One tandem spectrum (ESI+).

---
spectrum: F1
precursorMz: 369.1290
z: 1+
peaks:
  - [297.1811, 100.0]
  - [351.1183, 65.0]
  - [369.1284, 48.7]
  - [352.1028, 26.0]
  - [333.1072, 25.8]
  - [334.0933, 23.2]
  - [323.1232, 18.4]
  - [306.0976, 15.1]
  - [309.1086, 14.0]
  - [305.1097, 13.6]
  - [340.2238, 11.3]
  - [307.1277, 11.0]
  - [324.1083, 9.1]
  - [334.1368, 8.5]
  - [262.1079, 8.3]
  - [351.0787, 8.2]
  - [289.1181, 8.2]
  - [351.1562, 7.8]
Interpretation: Tentative composition C16H21N2O8+. Estimated probability 0.72. RT 1.8 min.
Annotated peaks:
369.1284 precursor
352.1028 C16H18NO8+ loss of NH3
351.1183 C16H19N2O7+ loss of H2O
334.0933 C16H16NO7+ loss of H2O + NH3
324.1083 C15H18NO7+ loss of CH3NO
323.1232 C15H19N2O6+ loss of CH2O2
309.1086 C14H17N2O6+ loss of C2H4O2
306.0976 C15H16NO6+ loss of CH5NO2
289.1181 C15H17N2O4+ loss of CH4O4
262.1079 C14H16NO4+

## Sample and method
Source given for the study: Ocean Environmental Samples
Acquired on: Q Exactive
Sample: method: Q Exactive
Dataset: 220420 EcoHABMBARI0421 EnvMetabOrbi
Repository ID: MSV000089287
